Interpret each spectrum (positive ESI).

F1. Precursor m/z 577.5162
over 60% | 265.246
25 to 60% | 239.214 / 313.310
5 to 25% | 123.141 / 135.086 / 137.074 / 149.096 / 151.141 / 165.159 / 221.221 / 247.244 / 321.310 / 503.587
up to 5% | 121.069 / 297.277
Ion formula probably C37H69O4+. RT = 58.6 min

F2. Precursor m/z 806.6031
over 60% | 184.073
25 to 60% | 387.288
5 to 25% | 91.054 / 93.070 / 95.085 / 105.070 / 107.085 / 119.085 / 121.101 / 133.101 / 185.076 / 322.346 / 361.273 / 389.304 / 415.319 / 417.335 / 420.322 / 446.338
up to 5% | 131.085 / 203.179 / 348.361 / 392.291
Ion formula probably C47H85NO7P+. RT = 59.3 min.
Peaks: 91.054 = C7H7+; 93.070 = C7H9+; 95.085 = C7H11+; 105.070 = C8H9+; 107.085 = C8H11+; 119.085 = C9H11+; 121.101 = C9H13+; 131.085 = C10H11+; 133.101 = C10H13+; 184.073 = C5H15NO4P+; 203.179 = C15H23+; 322.346 = C22H44N+; 348.361 = C24H46N+; 361.273 = C23H37O3+; 387.288 = C25H39O3+; 389.304 = C25H41O3+; 392.291 = C20H43NO4P+; 415.319 = C27H43O3+; 417.335 = C27H45O3+; 420.322 = C22H47NO4P+; 446.338 = C24H49NO4P+

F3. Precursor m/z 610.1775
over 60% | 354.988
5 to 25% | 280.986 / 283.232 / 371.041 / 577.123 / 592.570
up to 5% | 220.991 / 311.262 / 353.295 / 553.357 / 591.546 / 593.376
Reads as siloxane background ion. This scan alone may not settle the call. RT = 58.5 min

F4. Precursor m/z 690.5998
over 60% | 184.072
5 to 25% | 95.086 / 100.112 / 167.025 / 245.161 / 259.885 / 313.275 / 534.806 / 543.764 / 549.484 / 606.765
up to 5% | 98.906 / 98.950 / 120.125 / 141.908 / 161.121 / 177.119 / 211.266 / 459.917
Fragments with one fitting formula: 100.112 C6H14N+, 95.086 C7H11+. RT = 58.9 min

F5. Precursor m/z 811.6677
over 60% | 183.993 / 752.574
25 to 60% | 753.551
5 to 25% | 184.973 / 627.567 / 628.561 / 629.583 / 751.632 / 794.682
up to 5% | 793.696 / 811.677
Ion formula probably C47H92N2O6P+. This ion alone may not settle the call. Some main peaks are unassigned, so the spectrum may be mixed. RT = 58.9 min

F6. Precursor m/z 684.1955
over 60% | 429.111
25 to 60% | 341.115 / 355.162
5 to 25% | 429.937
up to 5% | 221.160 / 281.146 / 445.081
Reads as siloxane background ion. This scan alone may not settle the call. RT = 58.5 min

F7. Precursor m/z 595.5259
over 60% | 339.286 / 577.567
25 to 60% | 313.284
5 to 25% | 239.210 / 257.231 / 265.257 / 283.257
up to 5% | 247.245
Ion formula probably C37H71O5+. Some main peaks are unassigned, so the spectrum may be mixed. RT = 58.7 min

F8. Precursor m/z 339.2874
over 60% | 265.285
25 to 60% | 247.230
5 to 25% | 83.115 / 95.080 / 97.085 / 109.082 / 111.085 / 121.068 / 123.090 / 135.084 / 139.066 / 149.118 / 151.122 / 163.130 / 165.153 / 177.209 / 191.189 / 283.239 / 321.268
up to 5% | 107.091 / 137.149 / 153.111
The ion is C21H39O3+. This scan alone may not settle the call. Some main peaks are unassigned, so the spectrum may be mixed. RT = 58.6 min

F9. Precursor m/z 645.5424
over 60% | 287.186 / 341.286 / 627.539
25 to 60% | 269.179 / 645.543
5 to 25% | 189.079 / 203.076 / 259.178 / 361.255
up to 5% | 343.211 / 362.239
Ion formula probably C41H73O5+. This scan alone may not settle the call. RT = 58.9 min

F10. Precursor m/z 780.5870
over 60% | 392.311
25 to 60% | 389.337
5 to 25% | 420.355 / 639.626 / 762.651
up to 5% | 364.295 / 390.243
Ion formula probably C45H83NO7P+. This scan alone may not settle the call. RT = 58.8 min

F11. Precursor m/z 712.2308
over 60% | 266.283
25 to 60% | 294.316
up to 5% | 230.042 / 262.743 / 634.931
Tentative formulas, best first: C21H46NO25+ (80% of fragment height). RT = 58.6 min

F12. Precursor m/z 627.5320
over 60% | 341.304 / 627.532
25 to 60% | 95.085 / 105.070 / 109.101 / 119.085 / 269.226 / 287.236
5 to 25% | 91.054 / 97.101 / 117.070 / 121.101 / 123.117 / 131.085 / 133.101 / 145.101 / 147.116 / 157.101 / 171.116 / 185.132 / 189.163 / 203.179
Ion formula probably C41H71O4+. RT = 59.1 min.
Peaks: 91.054 = C7H7+; 95.085 = C7H11+; 97.101 = C7H13+; 105.070 = C8H9+; 109.101 = C8H13+; 117.070 = C9H9+; 119.085 = C9H11+; 121.101 = C9H13+; 123.117 = C9H15+; 131.085 = C10H11+; 133.101 = C10H13+; 145.101 = C11H13+; 147.116 = C11H15+; 157.101 = C12H13+; 171.116 = C13H15+; 185.132 = C14H17+; 189.163 = C14H21+; 203.179 = C15H23+; 269.226 = C20H29+; 287.236 = C20H31O+; 341.304 = C21H41O3+; 627.532 = precursor

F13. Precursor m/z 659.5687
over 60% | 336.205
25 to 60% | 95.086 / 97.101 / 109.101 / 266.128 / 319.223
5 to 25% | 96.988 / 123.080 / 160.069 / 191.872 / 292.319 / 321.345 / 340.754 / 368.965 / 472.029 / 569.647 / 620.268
Fragments with one fitting formula: 123.080 C8H11O+, 109.101 C8H13+, 97.101 C7H13+, 95.086 C7H11+. RT = 59.5 min

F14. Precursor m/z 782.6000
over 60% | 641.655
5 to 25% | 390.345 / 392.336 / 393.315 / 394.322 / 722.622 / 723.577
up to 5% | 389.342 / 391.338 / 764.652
Ion formula probably C45H85NO7P+. Some main peaks are unassigned, so the spectrum may be mixed. RT = 58.7 min

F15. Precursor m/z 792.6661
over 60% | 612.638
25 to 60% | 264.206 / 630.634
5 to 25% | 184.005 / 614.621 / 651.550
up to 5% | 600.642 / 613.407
The ion is C48H90NO7+. This scan alone may not settle the call. RT = 58.7 min

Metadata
Source: Mus musculus
Instrument: LTQ Orbitrap Velos
Sample: method: lipidomics LC-MS/MS positive mode, LTQ Orbitrap Velos; material: lung; time: 1 days
Dataset: Mouse lung lipidome response to a wild type infectious clone of H7N9 Influenza virus and mutants
